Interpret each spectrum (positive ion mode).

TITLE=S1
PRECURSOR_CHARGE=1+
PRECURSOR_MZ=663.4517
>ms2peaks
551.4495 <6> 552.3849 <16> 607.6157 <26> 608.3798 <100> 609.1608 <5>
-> The ion is C42H64O4P+. This scan alone may not settle the call. Some main peaks are unassigned, so the spectrum may be mixed. RT 21.5 min.

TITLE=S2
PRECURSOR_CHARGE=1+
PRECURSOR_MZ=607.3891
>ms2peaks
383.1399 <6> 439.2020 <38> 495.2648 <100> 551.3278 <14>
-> Ion C38H56O4P+, likely [M+H]+ of C38H55O4P; structure open. RT 21.5 min.
Chance of each structure for C38H55O4P [M+H]+: CC(C)(C)c1ccc(OP(=O)(Oc2ccc(C(C)(C)C)cc2C(C)(C)C)Oc2ccc(C(C)(C)C)cc2C(C)(C)C)cc1 (in silico): 0.16; (2-tert-butylphenyl) bis(2,4-ditert-butylphenyl) phosphate, CC(C)(C)c1ccc(OP(=O)(Oc2ccccc2C(C)(C)C)Oc2ccc(C(C)(C)C)cc2C(C)(C)C)c(C(C)(C)C)c1: 0.04; something else: 0.80
Annotated peaks: 383.1399: C22H24O4P+; 439.2020: C26H32O4P+; 495.2648: C30H40O4P+; 551.3278: C34H48O4P+ (C4H8 lost)

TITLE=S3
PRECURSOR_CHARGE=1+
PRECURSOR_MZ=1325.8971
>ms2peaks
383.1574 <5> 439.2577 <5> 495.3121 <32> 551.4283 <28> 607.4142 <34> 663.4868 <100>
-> The ion is C84H127O8P2+. This ion alone may not settle the call. Some main peaks are unassigned, so the spectrum may be mixed. RT 21.5 min.

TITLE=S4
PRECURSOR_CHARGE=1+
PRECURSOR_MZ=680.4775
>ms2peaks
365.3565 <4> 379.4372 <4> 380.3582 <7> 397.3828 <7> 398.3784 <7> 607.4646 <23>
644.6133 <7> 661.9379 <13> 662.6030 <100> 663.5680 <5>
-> Tentative composition C42H67NO4P+. This ion alone may not settle the call. Some main peaks are unassigned, so the spectrum may be mixed. RT 21.5 min.

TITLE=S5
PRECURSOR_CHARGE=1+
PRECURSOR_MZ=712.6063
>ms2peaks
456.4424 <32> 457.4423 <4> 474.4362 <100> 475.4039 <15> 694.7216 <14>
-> The ion is C42H82NO7+. This scan alone may not settle the call. RT 21.6 min.

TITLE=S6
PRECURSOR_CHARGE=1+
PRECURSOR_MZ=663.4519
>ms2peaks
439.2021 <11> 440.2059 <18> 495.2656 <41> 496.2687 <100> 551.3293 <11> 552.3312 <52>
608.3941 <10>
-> The ion is C42H64O4P+. RT 21.6 min.

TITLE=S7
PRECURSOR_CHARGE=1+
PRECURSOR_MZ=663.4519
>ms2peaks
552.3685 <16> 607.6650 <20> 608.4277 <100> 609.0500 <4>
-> The ion is C42H64O4P+. This scan alone may not settle the call. RT 21.6 min.

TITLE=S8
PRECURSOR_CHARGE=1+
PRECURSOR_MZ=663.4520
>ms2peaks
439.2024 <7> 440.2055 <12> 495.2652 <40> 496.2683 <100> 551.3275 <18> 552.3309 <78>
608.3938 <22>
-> The ion is C42H64O4P+. RT 21.8 min.

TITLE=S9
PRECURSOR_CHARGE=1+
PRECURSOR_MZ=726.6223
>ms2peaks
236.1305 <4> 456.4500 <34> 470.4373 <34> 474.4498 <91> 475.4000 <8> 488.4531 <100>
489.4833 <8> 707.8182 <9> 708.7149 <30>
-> The ion is C43H84NO7+. This scan alone may not settle the call. RT 21.8 min.

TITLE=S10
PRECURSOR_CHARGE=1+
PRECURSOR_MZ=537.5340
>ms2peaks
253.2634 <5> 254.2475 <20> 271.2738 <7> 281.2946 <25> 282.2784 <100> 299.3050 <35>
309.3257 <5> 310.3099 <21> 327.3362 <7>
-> Tentatively N-[2-(hexadecanoylamino)ethyl]hexadecanamide, CCCCCCCCCCCCCCCC(=O)NCCNC(=O)CCCCCCCCCCCCCCC or a related isomer (C34H68N2O2, [M+H]+). Likely class: Fatty Acyls. RT 21.8 min.
Chance of each structure for C34H68N2O2 [M+H]+: N-[2-(hexadecanoylamino)ethyl]hexadecanamide, CCCCCCCCCCCCCCCC(=O)NCCNC(=O)CCCCCCCCCCCCCCC: 0.57; CCCCCCCCCCCCCCCCCC(=O)NCCNC(=O)CCCCCCCCCCCCC (in silico): 0.04; something else: 0.39
Annotated peaks: 253.2634: C16H33N2+; 254.2475: C16H32NO+; 271.2738: C16H35N2O+; 281.2946: C18H37N2+; 282.2784: C18H36NO+; 299.3050: C18H39N2O+; 309.3257: C20H41N2+; 310.3099: C20H40NO+; 327.3362: C20H43N2O+

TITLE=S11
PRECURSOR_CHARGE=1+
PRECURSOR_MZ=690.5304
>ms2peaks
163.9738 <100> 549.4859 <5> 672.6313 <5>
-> Likely inorganic or metal-containing ion. RT 21.9 min.

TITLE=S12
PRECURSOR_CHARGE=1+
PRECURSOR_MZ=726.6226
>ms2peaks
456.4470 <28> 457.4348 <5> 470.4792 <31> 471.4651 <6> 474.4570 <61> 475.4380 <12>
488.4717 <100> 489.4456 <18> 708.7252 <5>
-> The ion is C43H84NO7+. This scan alone may not settle the call. RT 21.9 min.

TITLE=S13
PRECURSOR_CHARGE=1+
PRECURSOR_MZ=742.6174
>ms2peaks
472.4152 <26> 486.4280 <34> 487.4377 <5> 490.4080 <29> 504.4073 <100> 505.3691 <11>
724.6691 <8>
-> The ion is C43H84NO8+. This scan alone may not settle the call. RT 22.0 min.

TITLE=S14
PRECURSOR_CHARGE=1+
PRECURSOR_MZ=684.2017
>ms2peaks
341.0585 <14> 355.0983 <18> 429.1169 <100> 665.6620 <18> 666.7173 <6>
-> Likely siloxane background ion. This scan alone may not settle the call. RT 22.0 min.

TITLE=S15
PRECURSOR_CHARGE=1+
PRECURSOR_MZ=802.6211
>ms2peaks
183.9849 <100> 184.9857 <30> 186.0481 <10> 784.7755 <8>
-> Tentative composition C45H87NO8P+. What was isolated is the M+2 isotope of that ion. RT 22.0 min.

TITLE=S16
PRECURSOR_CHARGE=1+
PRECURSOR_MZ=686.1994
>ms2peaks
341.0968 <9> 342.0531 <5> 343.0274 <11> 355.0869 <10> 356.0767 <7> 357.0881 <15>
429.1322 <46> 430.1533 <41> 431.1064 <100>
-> Likely siloxane background ion. This scan alone may not settle the call. RT 22.0 min.

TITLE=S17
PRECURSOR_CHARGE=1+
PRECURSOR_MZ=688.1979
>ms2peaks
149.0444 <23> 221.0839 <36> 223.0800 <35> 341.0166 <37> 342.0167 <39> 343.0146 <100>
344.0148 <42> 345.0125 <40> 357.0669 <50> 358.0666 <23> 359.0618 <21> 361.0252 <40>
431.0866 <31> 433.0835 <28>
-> Low-mass fragments fit 149.0444 C5H9O5+. RT 22.0 min.

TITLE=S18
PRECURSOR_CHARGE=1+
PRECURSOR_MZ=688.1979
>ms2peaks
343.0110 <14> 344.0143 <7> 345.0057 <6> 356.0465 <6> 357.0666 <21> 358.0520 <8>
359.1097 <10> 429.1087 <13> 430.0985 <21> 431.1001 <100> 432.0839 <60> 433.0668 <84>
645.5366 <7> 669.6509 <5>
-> Formula candidates: C34H35NNaO13+ (score 0.13, explains 85%). RT 22.0 min.

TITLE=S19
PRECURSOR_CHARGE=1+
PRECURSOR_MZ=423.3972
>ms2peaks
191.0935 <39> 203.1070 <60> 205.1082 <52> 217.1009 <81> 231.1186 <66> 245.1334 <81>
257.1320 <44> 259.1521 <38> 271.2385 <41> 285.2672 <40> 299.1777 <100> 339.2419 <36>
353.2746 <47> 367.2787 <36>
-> Tentative composition C31H51+. This scan alone may not settle the call. Some main peaks are unassigned, so the spectrum may be mixed. RT 22.1 min.

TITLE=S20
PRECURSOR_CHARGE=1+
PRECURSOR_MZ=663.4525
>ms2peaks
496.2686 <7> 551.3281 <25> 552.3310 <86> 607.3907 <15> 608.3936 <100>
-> Ion C42H64O4P+, likely [M+H]+ of C42H63O4P; structure open. RT 22.1 min.

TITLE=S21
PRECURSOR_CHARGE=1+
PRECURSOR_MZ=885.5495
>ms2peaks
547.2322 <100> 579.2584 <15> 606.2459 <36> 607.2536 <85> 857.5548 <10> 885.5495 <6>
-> Tentatively Pheophytin-b, C=Cc1c(C)c2cc3nc(c4c5[nH]c(cc6nc(cc1[nH]2)C(C=O)=C6CC)c(C)c5C(=O)C4C(=O)OC)C(CCC(=O)OCC=C(C)CCCC(C)CCCC(C)CCCC(C)C)C3C or a related isomer (C55H72N4O6, [M+H]+). RT 22.1 min.
Chance of each structure for C55H72N4O6 [M+H]+: Pheophytin-b, C=Cc1c(C)c2cc3nc(c4c5[nH]c(cc6nc(cc1[nH]2)C(C=O)=C6CC)c(C)c5C(=O)C4C(=O)OC)C(CCC(=O)OCC=C(C)CCCC(C)CCCC(C)CCCC(C)C)C3C: 0.67; something else: 0.33
Annotated peaks: 547.2322: C33H31N4O4+; 579.2584: C34H35N4O5+; 606.2459: C35H34N4O6+•; 607.2536: C35H35N4O6+; 857.5548: C54H73N4O5+ (CO lost); 885.5495: C55H73N4O6+ precursor

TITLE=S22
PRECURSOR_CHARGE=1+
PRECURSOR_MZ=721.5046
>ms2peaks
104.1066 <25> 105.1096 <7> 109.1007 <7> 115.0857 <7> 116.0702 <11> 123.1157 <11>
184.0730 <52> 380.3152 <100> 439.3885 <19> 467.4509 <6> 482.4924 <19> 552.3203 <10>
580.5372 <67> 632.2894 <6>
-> Low-mass fragments fit 116.0702 C5H10NO2+, 115.0857 C5H11N2O+, 109.1007 C8H13+, 104.1066 C5H14NO+. Commonly read as 104.1066 (choline), though other structures fit. RT 22.1 min.

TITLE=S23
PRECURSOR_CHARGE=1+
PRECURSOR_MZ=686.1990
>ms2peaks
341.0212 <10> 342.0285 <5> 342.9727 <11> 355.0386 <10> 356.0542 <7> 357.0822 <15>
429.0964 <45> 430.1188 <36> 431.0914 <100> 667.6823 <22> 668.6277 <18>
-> Likely siloxane background ion. This scan alone may not settle the call. RT 22.2 min.

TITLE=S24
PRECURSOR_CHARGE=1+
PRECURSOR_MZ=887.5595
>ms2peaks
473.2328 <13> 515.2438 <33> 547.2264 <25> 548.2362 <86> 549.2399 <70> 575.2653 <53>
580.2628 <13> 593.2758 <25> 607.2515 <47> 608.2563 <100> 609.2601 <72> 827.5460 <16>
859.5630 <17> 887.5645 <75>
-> Tentative composition C55H73N4O6+. What was isolated is the M+2 isotope of that ion. RT 22.2 min.

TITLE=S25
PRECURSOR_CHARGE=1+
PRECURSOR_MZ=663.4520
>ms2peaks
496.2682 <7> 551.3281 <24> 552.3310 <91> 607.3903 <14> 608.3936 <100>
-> Ion C42H64O4P+, likely [M+H]+ of C42H63O4P; structure open. RT 22.3 min.

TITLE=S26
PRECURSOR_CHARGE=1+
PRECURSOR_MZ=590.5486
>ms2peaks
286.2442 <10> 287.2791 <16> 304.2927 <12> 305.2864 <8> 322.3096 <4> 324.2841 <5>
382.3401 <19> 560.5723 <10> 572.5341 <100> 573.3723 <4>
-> The ion is C38H72NO3+. This scan alone may not settle the call. RT 22.3 min.

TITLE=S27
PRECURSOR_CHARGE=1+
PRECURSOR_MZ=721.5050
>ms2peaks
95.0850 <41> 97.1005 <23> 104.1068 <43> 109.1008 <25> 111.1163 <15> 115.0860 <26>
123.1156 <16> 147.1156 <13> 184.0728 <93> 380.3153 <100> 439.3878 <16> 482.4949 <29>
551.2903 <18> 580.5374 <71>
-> Low-mass fragments fit 115.0860 C5H11N2O+, 111.1163 C8H15+, 109.1008 C8H13+, 104.1068 C5H14NO+, 97.1005 C7H13+, 95.0850 C7H11+. Commonly read as 104.1068 (choline), though other structures fit. RT 22.3 min.

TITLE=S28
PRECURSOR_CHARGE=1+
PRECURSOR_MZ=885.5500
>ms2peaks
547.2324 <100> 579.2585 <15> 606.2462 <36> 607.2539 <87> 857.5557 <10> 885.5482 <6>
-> Tentatively Pheophytin-b, C=Cc1c(C)c2cc3nc(c4c5[nH]c(cc6nc(cc1[nH]2)C(C=O)=C6CC)c(C)c5C(=O)C4C(=O)OC)C(CCC(=O)OCC=C(C)CCCC(C)CCCC(C)CCCC(C)C)C3C or a related isomer (C55H72N4O6, [M+H]+). RT 22.3 min.
Chance of each structure for C55H72N4O6 [M+H]+: Pheophytin-b, C=Cc1c(C)c2cc3nc(c4c5[nH]c(cc6nc(cc1[nH]2)C(C=O)=C6CC)c(C)c5C(=O)C4C(=O)OC)C(CCC(=O)OCC=C(C)CCCC(C)CCCC(C)CCCC(C)C)C3C: 0.67; something else: 0.33
Annotated peaks: 547.2324: C33H31N4O4+; 579.2585: C34H35N4O5+; 606.2462: C35H34N4O6+•; 607.2539: C35H35N4O6+; 857.5557: C54H73N4O5+ (CO lost); 885.5482: C55H73N4O6+ precursor

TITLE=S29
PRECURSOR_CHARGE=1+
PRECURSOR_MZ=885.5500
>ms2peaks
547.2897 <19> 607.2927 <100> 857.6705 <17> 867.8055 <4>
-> Tentatively Pheophytin-b, C=Cc1c(C)c2cc3nc(c4c5[nH]c(cc6nc(cc1[nH]2)C(C=O)=C6CC)c(C)c5C(=O)C4C(=O)OC)C(CCC(=O)OCC=C(C)CCCC(C)CCCC(C)CCCC(C)C)C3C or a related isomer (C55H72N4O6, [M+H]+). This scan alone may not settle the call. RT 22.3 min.
Chance of each structure for C55H72N4O6 [M+H]+: Pheophytin-b, C=Cc1c(C)c2cc3nc(c4c5[nH]c(cc6nc(cc1[nH]2)C(C=O)=C6CC)c(C)c5C(=O)C4C(=O)OC)C(CCC(=O)OCC=C(C)CCCC(C)CCCC(C)CCCC(C)C)C3C: 0.61; something else: 0.39
Annotated peaks: 547.2897: C31H39N4O5+; 607.2927: C38H41NO6+•

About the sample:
Source given for the study: soil microbial community
Acquired on: LTQ Orbitrap Velos Pro
Preparation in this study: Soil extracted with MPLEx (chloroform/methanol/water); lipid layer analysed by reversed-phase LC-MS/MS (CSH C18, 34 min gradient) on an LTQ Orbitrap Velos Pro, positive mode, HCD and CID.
Material: arid grassland soil
Time: 180 min after wet-up
Treatment: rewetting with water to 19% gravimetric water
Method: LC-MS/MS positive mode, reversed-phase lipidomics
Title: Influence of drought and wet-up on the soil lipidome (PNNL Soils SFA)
Tags: soil lipidomics, drought, wet-up
